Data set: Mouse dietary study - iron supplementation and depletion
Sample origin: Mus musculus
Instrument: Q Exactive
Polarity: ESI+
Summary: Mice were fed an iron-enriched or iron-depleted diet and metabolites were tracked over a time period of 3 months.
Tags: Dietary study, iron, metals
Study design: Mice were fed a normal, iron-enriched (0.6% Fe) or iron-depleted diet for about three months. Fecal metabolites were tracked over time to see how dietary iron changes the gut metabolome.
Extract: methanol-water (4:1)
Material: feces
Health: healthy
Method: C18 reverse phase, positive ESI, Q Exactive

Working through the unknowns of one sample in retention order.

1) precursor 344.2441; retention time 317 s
81.0706:22[C6H9+] 95.0860:24[C7H11+] 138.0915:22[C8H12NO+] 156.1022:65[C8H14NO2+] 158.1181:29[C8H16NO2+] 160.1333:23[C8H18NO2+] 167.1068:19[C10H15O2+] 173.1181:30[C9H17O3+] 232.1552:47[C11H22NO4+] 290.2126:22[C18H28NO2+ (loss of 3 H2O)] 308.1879:19 308.2589:65 326.2688:67 344.2438:100[C18H34NO5+ precursor]
Assignment: Best ion formula, uncertain: C18H34NO5+. Estimated probability 0.70.

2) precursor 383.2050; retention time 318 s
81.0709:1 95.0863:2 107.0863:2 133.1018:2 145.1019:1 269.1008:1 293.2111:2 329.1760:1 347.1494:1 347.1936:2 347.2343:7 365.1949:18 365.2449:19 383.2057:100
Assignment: Best ion formula, uncertain: C18H32NaO7+.

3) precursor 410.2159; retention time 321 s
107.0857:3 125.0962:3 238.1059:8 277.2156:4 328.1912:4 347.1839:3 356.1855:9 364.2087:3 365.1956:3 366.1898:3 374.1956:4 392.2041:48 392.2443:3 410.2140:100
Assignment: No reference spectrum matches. Tentative formulas, best first: C19H33NNaO7+, score 0.80. If right, neutral C19H33NO7, [M+Na]+. If C19H33NNaO7+: peaks explained: 392.2041 C19H31NNaO6+, 366.1898 C17H29NNaO6+, 365.1956 C18H30NaO6+, 347.1839 C18H28NaO5+, 277.2156 C16H30NaO2+, 238.1059 C10H17NNaO4+, 125.0962 C8H13O+, 107.0857 C8H11+. Mass differences fit 3 H2O to 356.1855.

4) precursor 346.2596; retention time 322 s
99.0810:26[C6H11O+] 139.1120:18[C9H15O+] 142.1230:53[C8H16NO+] 155.1068:18[C9H15O2+] 160.1334:46[C8H18NO2+] 173.1174:44[C9H17O3+] 196.1334:49 202.0171:31 211.1330:82 214.1437:24[C11H20NO3+] 282.1159:18 293.2115:28[C18H29O3+ (loss of 2 H2O + NH3)] 328.1214:23 346.2587:100[C18H36NO5+ precursor]
Assignment: Ion C18H36NO5+, likely [M+H]+ of C18H35NO5; structure open. Estimated probability 0.86.

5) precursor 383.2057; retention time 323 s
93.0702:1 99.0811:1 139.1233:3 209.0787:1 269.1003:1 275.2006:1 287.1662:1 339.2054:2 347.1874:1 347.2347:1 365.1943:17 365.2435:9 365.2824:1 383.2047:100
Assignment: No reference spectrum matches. No confident formula. Small ions: 139.1233 C8H15N2+, 99.0811 C6H11O+, 93.0702 C7H9+.

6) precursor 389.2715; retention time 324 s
81.0705:12[C6H9+] 93.0704:14[C7H9+] 95.0862:20[C7H11+] 101.0603:12[C5H9O2+] 145.1015:19[C11H13+] 147.1168:13[C11H15+] 159.1170:16[C12H15+] 175.1122:12[C12H15O+] 185.1330:13[C14H17+] 211.1484:24[C16H19+] 253.1947:15 335.2377:25[C24H31O+ (loss of 3 H2O)] 353.2480:100[C24H33O2+ (loss of 2 H2O)] 371.2599:75[C24H35O3+ (loss of H2O)]
Assignment: Likely CC(CCC(=O)O)C1CCC2C3C(O)C(O)C4CC(O)CCC4(C)C3CC(O)C12C or a close isomer (C24H40O6, [M+H-2H2O]+). Class: Steroids and steroid derivatives. Estimated probability 0.81.
Ranked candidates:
- 0.11 3beta,7alpha,12alpha-Trihydroxychol-5-en-24-oic Acid, CC(CCC(=O)O)C1CCC2C3C(O)C=C4CC(O)CCC4(C)C3CC(O)C12C as [M+H-H2O]+
- 0.05 CC(CCC(=O)O)C1CCC2C3C(O)C(O)C4CC(O)CCC4(C)C3CC(O)C12C as [M+H-2H2O]+
- 0.04 CC(CCC(=O)O)C1CCC2C3C(=O)C(O)C4CC(O)CCC4(C)C3CCC12C as [M+H-H2O]+
- 0.80 other

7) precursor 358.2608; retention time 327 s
81.0706:2 91.0548:2 95.0859:2 109.1016:9[C8H13+] 119.0861:2 137.0966:2 142.1222:2 154.1227:33[C9H16NO+] 172.1334:100[C9H18NO2+] 173.1174:2 226.1432:2 228.1047:2 340.2118:2 358.2598:11[C19H36NO5+ precursor]
Assignment: Best ion formula, uncertain: C19H36NO5+. Estimated probability 0.69.
Ranked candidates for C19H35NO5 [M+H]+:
- 0.05 COC(=O)C=C(CC(NC(C(=O)OC(C)(C)C)C(C)C)C(C)C)OC
- 0.04 CCCC(CC(=CC(=O)OC)OC)NC(C(=O)OC(C)(C)C)C(C)C
- 0.03 CCCC(OC1CC(C)(C)C(N)(CC)C1=O)C(OC(C)=O)C(C)(C)O
- 0.88 other

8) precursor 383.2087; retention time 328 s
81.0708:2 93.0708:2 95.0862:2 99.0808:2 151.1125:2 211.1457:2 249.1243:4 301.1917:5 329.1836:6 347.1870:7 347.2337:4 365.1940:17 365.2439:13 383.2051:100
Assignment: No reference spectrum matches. No confident formula. Mass differences fit HCl to 347.2337. Small ions: 151.1125 C10H15O+, 99.0808 C6H11O+, 95.0862 C7H11+, 93.0708 C7H9+, 81.0708 C6H9+.
